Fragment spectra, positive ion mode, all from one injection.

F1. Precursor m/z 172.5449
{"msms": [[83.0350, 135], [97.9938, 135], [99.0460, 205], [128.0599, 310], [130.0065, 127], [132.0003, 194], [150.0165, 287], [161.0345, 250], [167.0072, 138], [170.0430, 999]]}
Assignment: Unknown. Retention 6.8 min.

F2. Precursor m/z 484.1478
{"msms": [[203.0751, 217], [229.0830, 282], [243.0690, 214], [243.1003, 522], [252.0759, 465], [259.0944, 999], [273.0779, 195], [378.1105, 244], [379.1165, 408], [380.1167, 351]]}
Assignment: Not annotated. Retention 8.2 min.

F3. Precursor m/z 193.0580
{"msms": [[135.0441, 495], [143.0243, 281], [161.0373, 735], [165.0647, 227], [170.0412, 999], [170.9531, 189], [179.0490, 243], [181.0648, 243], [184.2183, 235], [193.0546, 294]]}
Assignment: Unassigned. Retention 8.9 min.

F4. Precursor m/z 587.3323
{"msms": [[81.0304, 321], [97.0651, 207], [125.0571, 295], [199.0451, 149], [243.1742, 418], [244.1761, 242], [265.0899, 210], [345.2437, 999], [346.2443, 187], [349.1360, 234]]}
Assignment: Low-mass fragments fit 97.0651 C6H9O+. Retention 9.5 min.

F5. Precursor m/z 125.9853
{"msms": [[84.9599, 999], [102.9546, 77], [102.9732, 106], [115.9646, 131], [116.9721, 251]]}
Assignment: Reads as inorganic or metal-containing ion. Retention 9.9 min.

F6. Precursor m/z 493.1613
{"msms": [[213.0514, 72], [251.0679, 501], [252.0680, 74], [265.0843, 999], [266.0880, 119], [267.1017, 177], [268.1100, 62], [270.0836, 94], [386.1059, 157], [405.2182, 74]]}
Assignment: Formula candidates: C21H30N2NaO8S+ 0.15. Retention 10.1 min.

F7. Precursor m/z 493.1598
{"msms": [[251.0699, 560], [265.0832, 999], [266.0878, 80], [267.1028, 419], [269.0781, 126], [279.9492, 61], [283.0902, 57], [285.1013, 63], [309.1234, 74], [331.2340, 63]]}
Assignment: Formula candidates: C18H29N4O10S+ 0.13. Retention 10.8 min.

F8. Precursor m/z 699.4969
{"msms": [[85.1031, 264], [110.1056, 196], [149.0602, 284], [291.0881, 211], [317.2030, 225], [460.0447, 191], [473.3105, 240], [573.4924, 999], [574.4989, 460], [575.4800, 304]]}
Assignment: Ion formula C39H72O8P+; adduct and structure open. This scan alone may not settle the call. Retention 11.1 min.

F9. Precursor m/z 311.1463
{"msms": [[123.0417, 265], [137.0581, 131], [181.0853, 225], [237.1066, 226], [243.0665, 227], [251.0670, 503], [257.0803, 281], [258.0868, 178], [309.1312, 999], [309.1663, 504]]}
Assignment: Not annotated. Retention 11.4 min.

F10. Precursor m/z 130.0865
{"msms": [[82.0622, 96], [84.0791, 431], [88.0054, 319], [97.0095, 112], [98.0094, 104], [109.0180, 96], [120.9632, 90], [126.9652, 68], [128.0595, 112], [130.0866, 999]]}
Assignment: Ion formula C6H12NO2+; adduct and structure open. Retention 12.3 min.

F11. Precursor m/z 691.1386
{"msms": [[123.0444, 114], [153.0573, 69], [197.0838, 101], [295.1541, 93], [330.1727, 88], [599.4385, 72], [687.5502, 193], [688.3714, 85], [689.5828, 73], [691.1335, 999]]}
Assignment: Low-mass fragments fit 123.0444 C7H7O2+. Retention 12.8 min.

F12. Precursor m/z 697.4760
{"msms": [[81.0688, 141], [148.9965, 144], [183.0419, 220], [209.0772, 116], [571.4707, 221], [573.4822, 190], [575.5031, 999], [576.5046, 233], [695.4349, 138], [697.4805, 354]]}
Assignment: Ion formula probably C39H70O8P+. This scan alone may not settle the call. Retention 12.9 min.
Peak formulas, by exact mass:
697.4805 = precursor
575.5031 = C37H67O4+
571.4707 = C37H63O4+
183.0419 = C5H12O5P+
Ranked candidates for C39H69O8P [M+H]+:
CCC=CCC=CCC=CCCCCCCCCCC(=O)OC(COC(=O)CCCCCCCC=CCCCC)COP(=O)(O)OCC: 0.08
CCC=CCC=CCC=CCCCCCCCC(=O)OC(COC(=O)CCCCCCCC=CCCCCCC)COP(=O)(O)OCC: 0.07
CCC=CCC=CCC=CCC=CCCCCC(=O)OC(COC(=O)CCCCCCCCCCCCCCC)COP(=O)(O)OCC: 0.04
CCC=CCC=CCC=CCCCCCC(=O)OC(COC(=O)CCCCCCCC=CCCCCCCCC)COP(=O)(O)OCC: 0.03
CCC=CCC=CCC=CCC=CCCCCCCCCC(=O)OC(COC(=O)CCCCCCCCCCC)COP(=O)(O)OCC: 0.03
something else: 0.75

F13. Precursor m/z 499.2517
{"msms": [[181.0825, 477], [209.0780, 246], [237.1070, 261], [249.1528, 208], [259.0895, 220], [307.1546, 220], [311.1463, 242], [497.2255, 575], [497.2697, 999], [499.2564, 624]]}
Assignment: No annotation. Retention 13.5 min.

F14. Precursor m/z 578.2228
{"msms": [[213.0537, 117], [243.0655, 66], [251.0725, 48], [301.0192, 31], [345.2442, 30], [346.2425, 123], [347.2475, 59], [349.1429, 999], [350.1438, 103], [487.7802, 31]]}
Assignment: Ion formula probably C28H36NO12+. Retention 15.0 min.
Peak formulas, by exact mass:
349.1429 = C22H21O4+
243.0655 = C14H11O4+
213.0537 = C13H9O3+

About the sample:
Mass spectrometer: maXis 4G
Study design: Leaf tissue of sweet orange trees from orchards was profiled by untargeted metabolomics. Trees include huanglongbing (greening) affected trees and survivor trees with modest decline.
Run type: blank
Method: maXis 4G LC-MS
Study: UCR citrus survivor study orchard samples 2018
